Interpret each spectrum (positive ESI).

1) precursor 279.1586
strong (>30%): 149.023 [C8H5O3+ (loss of C8H18O)]
medium (5-30%): 95.085 [C7H11+ (loss of C9H12O4)] 109.101 [C8H13+ (loss of C8H10O4)] 121.101 [C9H13+ (loss of C7H10O4)] 123.117 [C9H15+ (loss of C7H8O4)] 137.132 [C10H17+ (loss of C6H6O4)] 195.138 [C12H19O2+ (loss of C4H4O2)] 261.221
weak (<5%): 135.117 147.116 151.149 [C11H19+ (loss of C5H4O4)] 163.148 173.133 [C13H17+ (loss of C3H6O4)] 181.122 191.145 209.152 223.168 243.213
Identity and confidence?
C16H23O4+; most likely C16H22O4 as [M+H]+. No structure assigned. Class: Benzene and substituted derivatives. tR 569 s.
Candidates for C16H22O4 [M+H]+, with the chance of each: 0.30 Dibutyl phthalate, CCCCOC(=O)c1ccccc1C(=O)OCCCC; 0.10 Diisobutyl phthalate, CC(C)COC(=O)c1ccccc1C(=O)OCC(C)C; 0.04 MEHP, CCCCC(CC)COC(=O)c1ccccc1C(=O)O; 0.56 other

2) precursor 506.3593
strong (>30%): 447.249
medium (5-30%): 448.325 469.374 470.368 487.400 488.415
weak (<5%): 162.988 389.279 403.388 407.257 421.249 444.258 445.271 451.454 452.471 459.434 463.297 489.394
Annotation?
Ion formula probably C26H53NO6P+. This scan alone may not settle the call. tR 562 s.

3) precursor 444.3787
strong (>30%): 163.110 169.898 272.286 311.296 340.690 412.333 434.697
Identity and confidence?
Ion formula probably C24H50N3O4+. This scan alone may not settle the call. tR 588 s.

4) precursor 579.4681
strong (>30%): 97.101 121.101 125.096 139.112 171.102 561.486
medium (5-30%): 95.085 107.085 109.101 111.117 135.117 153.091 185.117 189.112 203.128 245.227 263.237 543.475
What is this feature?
Low-mass fragments fit 171.102 C9H15O3+, 153.091 C9H13O2+, 139.112 C9H15O+, 135.117 C10H15+, 125.096 C8H13O+, 121.101 C9H13+, 111.117 C8H15+, 109.101 C8H13+, 107.085 C8H11+, 97.101 C7H13+, 95.085 C7H11+. tR 574 s.

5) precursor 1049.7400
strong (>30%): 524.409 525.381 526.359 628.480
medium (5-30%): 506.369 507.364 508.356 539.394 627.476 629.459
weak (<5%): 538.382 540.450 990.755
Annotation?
Ion formula C52H109N2O14P2+; adduct and structure open. What was isolated is the M+2 isotope of that ion. tR 551 s.

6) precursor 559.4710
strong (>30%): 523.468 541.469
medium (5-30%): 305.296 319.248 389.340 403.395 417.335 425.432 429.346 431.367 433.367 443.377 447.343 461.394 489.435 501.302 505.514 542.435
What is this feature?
Ion formula probably C36H63O4+. tR 588 s.

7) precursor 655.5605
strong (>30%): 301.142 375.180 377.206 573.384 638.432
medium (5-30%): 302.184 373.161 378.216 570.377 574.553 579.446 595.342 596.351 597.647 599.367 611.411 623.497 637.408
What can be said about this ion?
Ion formula probably C38H75N2O6+. This scan alone may not settle the call. tR 538 s.

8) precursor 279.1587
strong (>30%): 149.023 [C8H5O3+ (loss of C8H18O)]
medium (5-30%): 95.085 [C7H11+ (loss of C9H12O4)] 109.101 [C8H13+ (loss of C8H10O4)] 123.117 [C9H15+ (loss of C7H8O4)] 137.133 [C10H17+ (loss of C6H6O4)]
weak (<5%): 133.102 135.116 149.133 151.148 163.060 170.054 173.133 195.138 205.016 209.154 [C13H21O2+ (loss of C3H2O2)] 217.276 261.220 262.179
Identity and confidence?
C16H23O4+; most likely C16H22O4 as [M+H]+. No structure assigned. Class: Benzene and substituted derivatives. tR 593 s.
Candidates for C16H22O4 [M+H]+, with the chance of each: 0.30 Dibutyl phthalate, CCCCOC(=O)c1ccccc1C(=O)OCCCC; 0.10 Diisobutyl phthalate, CC(C)COC(=O)c1ccccc1C(=O)OCC(C)C; 0.04 MEHP, CCCCC(CC)COC(=O)c1ccccc1C(=O)O; 0.56 other

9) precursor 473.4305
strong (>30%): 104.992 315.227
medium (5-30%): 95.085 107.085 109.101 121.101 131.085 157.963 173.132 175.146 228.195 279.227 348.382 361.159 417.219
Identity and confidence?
Low-mass fragments fit 131.085 C10H11+, 121.101 C9H13+, 109.101 C8H13+, 95.085 C7H11+. tR 593 s.

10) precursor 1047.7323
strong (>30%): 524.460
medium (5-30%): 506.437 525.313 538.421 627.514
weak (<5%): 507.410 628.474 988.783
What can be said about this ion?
Ion formula C52H109N2O14P2+; adduct and structure open. This scan alone may not settle the call. Much of the strong signal is not assigned to this ion. tR 550 s.

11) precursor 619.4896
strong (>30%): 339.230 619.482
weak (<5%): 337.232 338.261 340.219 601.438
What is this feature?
Ion formula probably C36H68NaO6+. This scan alone may not settle the call. tR 541 s.

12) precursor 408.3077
strong (>30%): 250.178 [C13H25NNaO2+ (loss of C9H18O2)] 266.173 [C13H25NNaO3+ (loss of C9H18O)] 334.271 [C19H37NNaO2+ (loss of C3H6O2)]
medium (5-30%): 94.026 [C3H5NNaO+] 128.954 136.074 [C6H11NNaO+] 137.018 150.088 [C7H13NNaO+] 164.105 [C8H15NNaO+] 178.120 [C9H17NNaO+] 206.152 [C11H21NNaO+] 221.175 [C11H25O4+ (loss of C11H18NNa)] 248.161 [C13H23NNaO2+ (loss of C9H20O2)] 249.166 267.177 268.179 390.298 [C22H41NNaO3+ (loss of H2O)] 408.305 [precursor]
Annotation?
Ion formula probably C22H43NNaO4+. This ion alone may not settle the call. tR 596 s.

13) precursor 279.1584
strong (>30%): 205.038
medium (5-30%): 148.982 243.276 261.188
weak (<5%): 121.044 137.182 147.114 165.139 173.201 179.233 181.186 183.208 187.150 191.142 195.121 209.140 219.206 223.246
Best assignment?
Ion formula C16H23O4+; adduct and structure open. This scan alone may not settle the call. Much of the strong signal is not assigned to this ion. tR 542 s.

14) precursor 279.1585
strong (>30%): 149.023 [C8H5O3+ (loss of C8H18O)]
medium (5-30%): 95.085 [C7H11+ (loss of C9H12O4)] 109.101 [C8H13+ (loss of C8H10O4)] 123.117 [C9H15+ (loss of C7H8O4)] 137.132 [C10H17+ (loss of C6H6O4)]
weak (<5%): 121.101 127.108 135.117 [C10H15+ (loss of C6H8O4)] 149.133 159.118 173.133 198.896 223.170 261.222 262.179
Best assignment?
[M+H]+ of C16H22O4; a weak lead is Dibutyl phthalate, CCCCOC(=O)c1ccccc1C(=O)OCCCC or something close to it. tR 579 s.
Candidates for C16H22O4 [M+H]+, with the chance of each: 0.50 Dibutyl phthalate, CCCCOC(=O)c1ccccc1C(=O)OCCCC; 0.07 Diisobutyl phthalate, CC(C)COC(=O)c1ccccc1C(=O)OCC(C)C; 0.05 MEHP, CCCCC(CC)COC(=O)c1ccccc1C(=O)O; 0.38 other

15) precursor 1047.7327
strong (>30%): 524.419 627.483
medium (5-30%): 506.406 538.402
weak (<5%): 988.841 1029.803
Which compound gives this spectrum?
Ion formula C52H109N2O14P2+; adduct and structure open. This scan alone may not settle the call. Much of the strong signal is not assigned to this ion. tR 559 s.

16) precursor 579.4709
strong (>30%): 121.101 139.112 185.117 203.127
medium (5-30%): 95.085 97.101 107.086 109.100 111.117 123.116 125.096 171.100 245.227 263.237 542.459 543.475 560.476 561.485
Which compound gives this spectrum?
Tentative formulas, best first: C34H63N2O5+ (score 0.48, explains 78%). Low-mass fragments fit 139.112 C9H15O+, 125.096 C8H13O+, 123.116 C9H15+, 121.101 C9H13+, 111.117 C8H15+, 107.086 C8H11+, 97.101 C7H13+, 95.085 C7H11+. tR 555 s.

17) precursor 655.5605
strong (>30%): 301.211 [C15H29N2O4+]
medium (5-30%): 104.992 375.182 377.198 573.413
weak (<5%): 101.879 110.978 138.010 148.995 184.955 242.782 258.806 333.366 336.291 553.564 561.127
Identity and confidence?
Ion formula probably C38H75N2O6+. This scan alone may not settle the call. tR 537 s.

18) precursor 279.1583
strong (>30%): 149.023 [C8H5O3+ (loss of C8H18O)]
medium (5-30%): 95.085 [C7H11+ (loss of C9H12O4)] 109.101 [C8H13+ (loss of C8H10O4)] 123.116 [C9H15+ (loss of C7H8O4)] 135.117 [C10H15+ (loss of C6H8O4)] 137.133 [C10H17+ (loss of C6H6O4)] 209.153 [C13H21O2+ (loss of C3H2O2)] 261.221
weak (<5%): 121.101 [C9H13+ (loss of C7H10O4)] 145.102 149.132 151.148 165.163 173.132 195.137 [C12H19O2+ (loss of C4H4O2)] 223.170 [C14H23O2+ (loss of C2O2)] 243.210 268.946
Identity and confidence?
C16H23O4+; most likely C16H22O4 as [M+H]+. No structure assigned. tR 561 s.
Candidates for C16H22O4 [M+H]+, with the chance of each: 0.30 Dibutyl phthalate, CCCCOC(=O)c1ccccc1C(=O)OCCCC; 0.07 Diisobutyl phthalate, CC(C)COC(=O)c1ccccc1C(=O)OCC(C)C; 0.05 MEHP, CCCCC(CC)COC(=O)c1ccccc1C(=O)O; 0.58 other

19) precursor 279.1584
strong (>30%): 149.023 [C8H5O3+ (loss of C8H18O)]
medium (5-30%): 95.085 [C7H11+ (loss of C9H12O4)] 109.101 [C8H13+ (loss of C8H10O4)] 123.117 [C9H15+ (loss of C7H8O4)] 135.117 [C10H15+ (loss of C6H8O4)] 137.132 [C10H17+ (loss of C6H6O4)] 151.148 [C11H19+ (loss of C5H4O4)] 177.127 [C12H17O+ (loss of C4H6O3)] 195.137 [C12H19O2+ (loss of C4H4O2)] 209.153 [C13H21O2+ (loss of C3H2O2)] 223.170 [C14H23O2+ (loss of C2O2)] 261.221
weak (<5%): 149.132 [C11H17+ (loss of C5H6O4)] 163.111 165.163 173.133 [C13H17+ (loss of C3H6O4)] 243.211 262.181
What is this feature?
C16H23O4+; most likely C16H22O4 as [M+H]+. No structure assigned. tR 541 s.
Candidates for C16H22O4 [M+H]+, with the chance of each: 0.30 Dibutyl phthalate, CCCCOC(=O)c1ccccc1C(=O)OCCCC; 0.10 Diisobutyl phthalate, CC(C)COC(=O)c1ccccc1C(=O)OCC(C)C; 0.04 MEHP, CCCCC(CC)COC(=O)c1ccccc1C(=O)O; 0.56 other

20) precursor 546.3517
strong (>30%): 146.982 [C2H5NaO4P+] 341.305 [C21H41O3+] 487.279 [C23H45NaO7P+ (loss of C3H9N)]
medium (5-30%): 104.107 [C5H14NO+] 546.355 [precursor]
weak (<5%): 285.278 363.288
Which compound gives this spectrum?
A weak lead: LPC 18:0, C26H54NO7P, [M+Na]+. tR 536 s.

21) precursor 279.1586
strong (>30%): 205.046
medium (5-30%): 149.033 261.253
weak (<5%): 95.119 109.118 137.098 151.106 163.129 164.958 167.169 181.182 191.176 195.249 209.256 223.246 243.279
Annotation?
Ion formula C16H23O4+; adduct and structure open. This scan alone may not settle the call. Much of the strong signal is not assigned to this ion. tR 570 s.

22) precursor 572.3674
strong (>30%): 104.107 [C5H14NO+] 513.294 [C25H47NaO7P+ (loss of C3H9N)]
medium (5-30%): 146.982 [C2H5NaO4P+] 572.367 [precursor]
weak (<5%): 367.320 469.269
What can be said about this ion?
C28H56NNaO7P+; most likely C28H56NO7P as [M+Na]+. No structure assigned. Class: Glycerophospholipids. tR 565 s.

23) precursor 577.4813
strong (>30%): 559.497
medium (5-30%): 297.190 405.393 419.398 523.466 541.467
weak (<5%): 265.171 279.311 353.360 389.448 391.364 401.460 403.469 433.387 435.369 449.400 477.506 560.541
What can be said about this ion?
Ion formula probably C36H65O5+. This scan alone may not settle the call. Much of the strong signal is not assigned to this ion. tR 601 s.

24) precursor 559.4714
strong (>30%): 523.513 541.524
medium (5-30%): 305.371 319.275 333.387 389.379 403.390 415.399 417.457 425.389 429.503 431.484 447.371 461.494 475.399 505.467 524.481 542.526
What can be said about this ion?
Ion formula C36H63O4+; adduct and structure open. This scan alone may not settle the call. Much of the strong signal is not assigned to this ion. tR 577 s.

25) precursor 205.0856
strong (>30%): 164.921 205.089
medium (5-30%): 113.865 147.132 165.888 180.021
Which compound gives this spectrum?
Ion formula probably C12H13O3+. tR 589 s.

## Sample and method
Species: Homo sapiens
MS platform: LTQ Velos ETD
Sample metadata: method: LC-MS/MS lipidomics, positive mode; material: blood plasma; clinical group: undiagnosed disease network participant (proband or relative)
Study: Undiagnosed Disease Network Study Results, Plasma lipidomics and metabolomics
